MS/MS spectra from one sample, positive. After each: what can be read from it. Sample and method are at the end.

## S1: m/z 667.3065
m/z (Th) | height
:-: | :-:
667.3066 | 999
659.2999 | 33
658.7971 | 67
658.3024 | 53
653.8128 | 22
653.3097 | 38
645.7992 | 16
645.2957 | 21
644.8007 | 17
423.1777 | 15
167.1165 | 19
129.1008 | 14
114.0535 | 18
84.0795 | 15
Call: By mass alone: 84.0795 C5H10N+. Observed at 2.1 min.

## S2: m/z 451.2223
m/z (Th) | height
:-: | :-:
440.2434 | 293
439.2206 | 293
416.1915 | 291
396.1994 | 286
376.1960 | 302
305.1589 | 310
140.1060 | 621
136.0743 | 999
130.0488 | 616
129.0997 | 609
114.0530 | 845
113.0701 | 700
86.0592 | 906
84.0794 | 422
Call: Tentative formulas, best first: C26H31N2O5+ (score 0.44, explains 78%). By mass alone: 86.0592 C4H8NO+, 84.0794 C5H10N+. Observed at 2.1 min.

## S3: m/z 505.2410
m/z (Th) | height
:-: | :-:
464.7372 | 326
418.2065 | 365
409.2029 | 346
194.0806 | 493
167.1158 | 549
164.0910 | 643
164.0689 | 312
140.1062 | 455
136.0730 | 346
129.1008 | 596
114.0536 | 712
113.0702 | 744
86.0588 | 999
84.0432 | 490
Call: By mass alone: 86.0588 C4H8NO+. Observed at 2.1 min.

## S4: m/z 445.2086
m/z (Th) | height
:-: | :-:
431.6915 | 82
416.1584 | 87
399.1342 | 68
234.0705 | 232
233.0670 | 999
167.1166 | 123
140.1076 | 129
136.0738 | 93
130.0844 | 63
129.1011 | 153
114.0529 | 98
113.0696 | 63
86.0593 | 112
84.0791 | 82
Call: Tentative composition C20H30N4NaO6+. This ion alone may not settle the call. Observed at 2.1 min.
Annotated peaks: 167.1166: C9H15N2O+; 140.1076: C8H14NO+; 130.0844: C6H12NO2+; 129.1011: C6H13N2O+; 113.0696: C5H9N2O+; 86.0593: C4H8NO+; 84.0791: C5H10N+

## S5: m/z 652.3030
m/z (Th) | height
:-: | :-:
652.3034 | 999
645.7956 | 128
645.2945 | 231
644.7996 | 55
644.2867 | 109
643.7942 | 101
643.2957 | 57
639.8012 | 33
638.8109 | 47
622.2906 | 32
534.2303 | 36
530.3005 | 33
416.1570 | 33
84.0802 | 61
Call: Neutral losses: CH2O to 622.2906. By mass alone: 84.0802 C5H10N+. Observed at 2.2 min.

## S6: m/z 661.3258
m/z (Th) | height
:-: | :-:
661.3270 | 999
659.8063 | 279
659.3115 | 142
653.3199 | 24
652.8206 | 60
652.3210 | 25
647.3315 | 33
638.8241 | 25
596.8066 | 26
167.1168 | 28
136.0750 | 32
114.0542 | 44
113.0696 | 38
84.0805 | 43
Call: By mass alone: 84.0805 C5H10N+. Observed at 2.2 min.

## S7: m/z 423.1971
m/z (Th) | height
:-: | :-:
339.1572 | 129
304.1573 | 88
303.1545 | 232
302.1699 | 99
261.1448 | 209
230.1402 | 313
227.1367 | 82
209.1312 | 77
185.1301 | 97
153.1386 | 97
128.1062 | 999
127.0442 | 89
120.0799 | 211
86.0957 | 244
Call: Ion C17H31N2O10+, likely [M+H]+ of C17H30N2O10; structure open. A better scan would help confirm this. Observed at 2.2 min.
Chance of each structure for C17H30N2O10 [M+H]+: N-Fructosyl isoleucylglutamate, CCC(C)C(NCC1(O)OCC(O)C(O)C1O)C(=O)NC(CCC(=O)O)C(=O)O (12%); none of these (88%)
Annotated peaks: 303.1545: C13H23N2O6+ (C4H8O4 lost); 261.1448: C11H21N2O5+ (C6H10O5 lost); 227.1367: C11H19N2O3+ (C6H12O7 lost); 209.1312: C16H17+; 185.1301: C14H17+; 153.1386: C9H17N2+; 128.1062: C7H14NO+; 120.0799: C8H10N+; 86.0957: C5H12N+

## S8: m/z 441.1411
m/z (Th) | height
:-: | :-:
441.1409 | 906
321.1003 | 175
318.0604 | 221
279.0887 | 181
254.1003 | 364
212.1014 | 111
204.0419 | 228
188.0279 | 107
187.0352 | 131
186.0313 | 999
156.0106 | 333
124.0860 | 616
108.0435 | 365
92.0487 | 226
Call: [M+H]+ of C18H24N4O7S, probably Cc1cc(C)nc(NS(=O)(=O)c2ccc(NC3OC(CO)C(O)C(O)C3O)cc2)n1. Observed at 2.3 min.
Chance of each structure for C18H24N4O7S [M+H]+: Cc1cc(C)nc(NS(=O)(=O)c2ccc(NC3OC(CO)C(O)C(O)C3O)cc2)n1 (76%); none of these (24%)
Annotated peaks: 441.1409: C18H25N4O7S+ precursor; 279.0887: C12H15N4O2S+ (C6H10O5 lost); 212.1014: C9H14N3O3+; 156.0106: C6H6NO2S+; 124.0860: C6H10N3+; 108.0435: C6H6NO+; 92.0487: C6H6N+

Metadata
Species: Pseudomonas aeruginosa
Instrument: impact
Porcine gastric mucin: none
Time: 72 h
Medium: SCFM1 artificial sputum medium
Strain: PAO1
Setting: static 24-well plate, 37 C
Project: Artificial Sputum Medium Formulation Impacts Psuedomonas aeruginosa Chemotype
